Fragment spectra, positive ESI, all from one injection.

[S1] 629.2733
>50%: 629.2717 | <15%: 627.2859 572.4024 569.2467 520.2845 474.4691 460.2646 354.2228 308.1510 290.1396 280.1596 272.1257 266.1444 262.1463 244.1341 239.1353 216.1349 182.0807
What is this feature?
Ion formula probably C36H38N4NaO5+. Another ion of the same compound would help confirm this. Confidence 0.80. It comes off at 541 s.
Peak assignments: 182.0807 = C9H12NO3+; 244.1341 = C15H18NO2+; 262.1463 = C18H18N2+•; 272.1257 = C14H19NNaO3+; 290.1396 = C16H20NO4+; 308.1510 = C19H20N2O2+•; 354.2228 = C26H28N+; 460.2646 = C33H34NO+; 520.2845 = C35H38NO3+; 629.2717 = precursor

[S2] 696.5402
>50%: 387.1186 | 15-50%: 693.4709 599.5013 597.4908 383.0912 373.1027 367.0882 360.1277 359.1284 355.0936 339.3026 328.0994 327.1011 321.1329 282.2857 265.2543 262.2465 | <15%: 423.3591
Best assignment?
Ion formula probably C40H74NO8+. This scan alone may not settle the call. It comes off at 572 s.

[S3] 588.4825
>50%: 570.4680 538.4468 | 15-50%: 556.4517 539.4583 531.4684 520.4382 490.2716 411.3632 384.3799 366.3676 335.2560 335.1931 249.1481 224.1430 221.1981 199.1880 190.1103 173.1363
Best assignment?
Ion formula probably C33H66NO7+. It comes off at 564 s.

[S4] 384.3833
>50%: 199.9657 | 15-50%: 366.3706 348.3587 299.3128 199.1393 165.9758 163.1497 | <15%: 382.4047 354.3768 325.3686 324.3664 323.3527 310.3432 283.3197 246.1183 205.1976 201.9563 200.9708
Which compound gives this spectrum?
Ion formula probably C24H50NO2+. Much of the strong signal is not assigned to this ion. It comes off at 591 s.

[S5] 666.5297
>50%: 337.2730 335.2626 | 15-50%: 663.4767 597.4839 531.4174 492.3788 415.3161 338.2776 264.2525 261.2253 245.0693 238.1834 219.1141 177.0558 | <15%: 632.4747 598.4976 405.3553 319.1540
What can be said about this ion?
Composition C39H72NO7+; not identified further. This scan alone may not settle the call. It comes off at 591 s.

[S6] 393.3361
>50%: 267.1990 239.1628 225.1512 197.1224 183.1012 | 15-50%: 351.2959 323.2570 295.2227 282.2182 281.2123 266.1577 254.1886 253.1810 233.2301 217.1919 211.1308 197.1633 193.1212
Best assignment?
Ion formula probably C25H45O3+. Much of the strong signal is not assigned to this ion. It comes off at 583 s.

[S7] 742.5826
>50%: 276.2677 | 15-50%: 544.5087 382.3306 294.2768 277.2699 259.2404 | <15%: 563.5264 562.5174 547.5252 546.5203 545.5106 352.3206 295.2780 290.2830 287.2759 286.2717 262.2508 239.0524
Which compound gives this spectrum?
A weak lead: HexCer 36:2;O3, C42H79NO9, [M+H]+. This scan alone may not settle the call. Confidence 0.69. It comes off at 597 s.
Peak assignments: 276.2677 = C19H34N+; 290.2830 = C20H36N+; 352.3206 = C22H42NO2+; 382.3306 = C23H44NO3+; 544.5087 = C36H66NO2+; 562.5174 = C36H68NO3+

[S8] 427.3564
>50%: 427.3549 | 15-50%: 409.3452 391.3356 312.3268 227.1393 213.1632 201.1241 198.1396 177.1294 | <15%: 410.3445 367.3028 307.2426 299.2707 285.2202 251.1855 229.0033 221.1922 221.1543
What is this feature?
Composition C29H47O2+; not identified further. It comes off at 560 s.

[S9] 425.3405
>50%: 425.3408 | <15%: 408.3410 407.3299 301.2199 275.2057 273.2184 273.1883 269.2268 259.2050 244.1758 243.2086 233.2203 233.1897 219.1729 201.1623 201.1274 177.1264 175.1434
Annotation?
Ion formula probably C29H45O2+. It comes off at 541 s.

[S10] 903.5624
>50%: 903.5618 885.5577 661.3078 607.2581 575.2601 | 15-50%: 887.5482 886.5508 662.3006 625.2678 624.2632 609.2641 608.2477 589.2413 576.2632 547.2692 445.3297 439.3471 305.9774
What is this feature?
Ion formula probably C55H75N4O7+. Likely class: Tetrapyrroles and derivatives. Confidence 0.57. It comes off at 551 s.
Peak assignments: 439.3471 = C20H47N4O6+; 445.3297 = C28H45O4+; 575.2601 = C32H37N3O7+•; 589.2413 = C35H33N4O5+; 607.2581 = C37H37NO7+•; 625.2678 = C35H37N4O7+; 662.3006 = C40H42N2O7+•; 903.5618 = precursor
Possible structures for C55H74N4O7 [M+H]+ (probability): C=Cc1c(C)c2cc3nc(c4c5nc(cc6[nH]c(cc1[nH]2)c(C)c6CC)C(C)=C5C(=O)OC4(O)C(=O)OC)C(CCC(=O)OCC=C(C)CCCC(C)CCCC(C)CCCC(C)C)C3C 10%; C=Cc1c(C)c2cc3nc(c4c5nc(cc6[nH]c(cc1[nH]2)c(C)c6CC)C(C)=C5C1(O)OOC41C(=O)OC)C(CCC(=O)OCC=C(C)CCCC(C)CCCC(C)CCCC(C)C)C3C 5%; none of these 85%

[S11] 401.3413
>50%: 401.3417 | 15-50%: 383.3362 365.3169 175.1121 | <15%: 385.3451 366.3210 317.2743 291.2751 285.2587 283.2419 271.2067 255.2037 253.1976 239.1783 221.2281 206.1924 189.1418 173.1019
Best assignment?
Ion C27H45O2+, likely [M+H]+ of C27H44O2; structure open. It comes off at 538 s.

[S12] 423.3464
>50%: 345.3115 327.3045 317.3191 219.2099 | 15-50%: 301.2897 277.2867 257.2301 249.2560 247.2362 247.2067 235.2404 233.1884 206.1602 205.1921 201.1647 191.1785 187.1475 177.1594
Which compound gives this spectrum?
Ion formula probably C26H47O4+. This scan alone may not settle the call. It comes off at 554 s.

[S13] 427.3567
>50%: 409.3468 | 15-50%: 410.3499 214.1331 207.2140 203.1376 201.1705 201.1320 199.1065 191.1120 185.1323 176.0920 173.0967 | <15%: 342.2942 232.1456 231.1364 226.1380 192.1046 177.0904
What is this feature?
Composition C29H47O2+; not identified further. It comes off at 589 s.

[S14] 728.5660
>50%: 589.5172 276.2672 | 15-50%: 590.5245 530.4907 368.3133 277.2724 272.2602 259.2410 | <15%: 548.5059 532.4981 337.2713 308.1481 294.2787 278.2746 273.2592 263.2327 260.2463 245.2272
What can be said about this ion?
Ion C41H78NO9+, likely [M+H]+ of C41H77NO9; structure open. Likely class: Sphingolipids. Confidence 0.95. It comes off at 583 s.
Peak assignments: 245.2272 = C18H29+; 259.2410 = C19H31+; 276.2672 = C19H34N+; 294.2787 = C19H36NO+; 308.1481 = C16H22NO5+; 548.5059 = C35H66NO3+; 589.5172 = C38H69O4+; 590.5245 = C38H70O4+•

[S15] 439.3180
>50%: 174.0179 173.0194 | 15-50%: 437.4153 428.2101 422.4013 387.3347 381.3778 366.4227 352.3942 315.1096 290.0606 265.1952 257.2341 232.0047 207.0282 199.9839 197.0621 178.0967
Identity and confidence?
Ion formula probably C27H44NaO3+. This scan alone may not settle the call. It comes off at 596 s.

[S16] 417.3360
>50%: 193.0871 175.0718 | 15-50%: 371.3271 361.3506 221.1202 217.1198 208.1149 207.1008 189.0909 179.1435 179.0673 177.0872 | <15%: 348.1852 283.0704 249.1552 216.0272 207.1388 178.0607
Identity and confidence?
Composition C27H45O3+; not identified further. Much of the strong signal is not assigned to this ion. It comes off at 595 s.

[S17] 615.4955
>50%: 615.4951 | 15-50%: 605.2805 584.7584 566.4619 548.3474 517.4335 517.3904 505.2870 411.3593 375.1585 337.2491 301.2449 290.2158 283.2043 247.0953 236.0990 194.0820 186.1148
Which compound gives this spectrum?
Ion formula probably C39H67O5+. This scan alone may not settle the call. Much of the strong signal is not assigned to this ion. It comes off at 597 s.

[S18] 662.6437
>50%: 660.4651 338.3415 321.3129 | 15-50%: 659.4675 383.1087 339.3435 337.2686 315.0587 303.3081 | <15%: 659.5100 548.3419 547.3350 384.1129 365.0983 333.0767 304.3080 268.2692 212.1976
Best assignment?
Ion formula probably C43H84NO3+. This scan alone may not settle the call. Much of the strong signal is not assigned to this ion. It comes off at 556 s.

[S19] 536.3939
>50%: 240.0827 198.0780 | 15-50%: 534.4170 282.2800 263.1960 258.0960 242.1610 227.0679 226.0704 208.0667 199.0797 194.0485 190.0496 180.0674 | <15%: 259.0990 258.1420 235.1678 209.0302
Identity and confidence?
Ion formula probably C31H54NO6+. This scan alone may not settle the call. It comes off at 577 s.

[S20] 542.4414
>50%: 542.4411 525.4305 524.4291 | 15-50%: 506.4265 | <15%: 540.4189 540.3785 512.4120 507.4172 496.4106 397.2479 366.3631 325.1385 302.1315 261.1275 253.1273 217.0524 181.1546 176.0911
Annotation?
Ion formula probably C31H60NO6+. It comes off at 563 s.

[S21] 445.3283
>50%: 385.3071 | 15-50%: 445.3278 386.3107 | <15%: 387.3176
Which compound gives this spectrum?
Ion formula probably C26H46NaO4+. Confidence 0.75. It comes off at 553 s.
Peak assignments: 385.3071 = C24H42NaO2+ (loss of C2H4O2); 445.3278 = precursor

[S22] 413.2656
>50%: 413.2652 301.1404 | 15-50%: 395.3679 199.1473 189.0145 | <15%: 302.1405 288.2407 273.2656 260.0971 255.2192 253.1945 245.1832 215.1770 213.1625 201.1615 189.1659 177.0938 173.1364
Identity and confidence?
Tentatively Dioctyl Phthalate, CCCCCCCCOC(=O)c1ccccc1C(=O)OCCCCCCCC or a related isomer (C24H38O4, [M+Na]+). Likely class: Benzene and substituted derivatives. Confidence 0.56. It comes off at 557 s.
Peak assignments: 199.1473 = C15H19+; 213.1625 = C16H21+; 253.1945 = C19H25+; 301.1404 = C16H22NaO4+; 413.2652 = precursor
Possible structures for C24H38O4 [M+Na]+ (probability): Dioctyl Phthalate, CCCCCCCCOC(=O)c1ccccc1C(=O)OCCCCCCCC 56%; Diisooctyl phthalate, CC(C)CCCCCOC(=O)c1ccccc1C(=O)OCCCCCC(C)C 9%; CCCCCCC(C)OC(=O)c1ccccc1C(=O)OC(C)CCCCCC 5%; none of these 30%

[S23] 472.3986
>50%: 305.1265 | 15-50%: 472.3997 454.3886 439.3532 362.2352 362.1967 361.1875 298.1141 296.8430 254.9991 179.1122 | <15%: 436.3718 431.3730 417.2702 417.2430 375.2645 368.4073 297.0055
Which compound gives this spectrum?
Ion formula probably C27H54NO5+. This scan alone may not settle the call. Much of the strong signal is not assigned to this ion. It comes off at 560 s.

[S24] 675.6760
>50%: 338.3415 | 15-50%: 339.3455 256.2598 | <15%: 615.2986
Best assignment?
Ion formula probably C44H87N2O2+. Another ion of the same compound would help confirm this. Confidence 0.78. It comes off at 547 s.
Peak assignments: 338.3415 = C22H44NO+

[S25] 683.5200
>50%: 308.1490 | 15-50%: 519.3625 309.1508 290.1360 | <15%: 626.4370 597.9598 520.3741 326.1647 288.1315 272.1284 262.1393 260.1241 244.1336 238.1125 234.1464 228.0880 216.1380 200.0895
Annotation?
Ion formula probably C38H71N2O8+. Another ion of the same compound would help confirm this. Confidence 0.73. It comes off at 585 s.
Peak assignments: 216.1380 = C14H18NO+; 244.1336 = C15H18NO2+; 272.1284 = C16H18NO3+; 308.1490 = C16H22NO5+; 519.3625 = C26H51N2O8+

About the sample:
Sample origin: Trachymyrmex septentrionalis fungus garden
Mass spectrometer: maXis
Study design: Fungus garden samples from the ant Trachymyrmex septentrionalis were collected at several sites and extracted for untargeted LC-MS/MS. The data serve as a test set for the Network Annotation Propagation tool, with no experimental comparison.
Extract: dichloromethane/methanol
Material: fungus garden
Method: C18 reversed phase, ESI, maXis Q-TOF
Dataset: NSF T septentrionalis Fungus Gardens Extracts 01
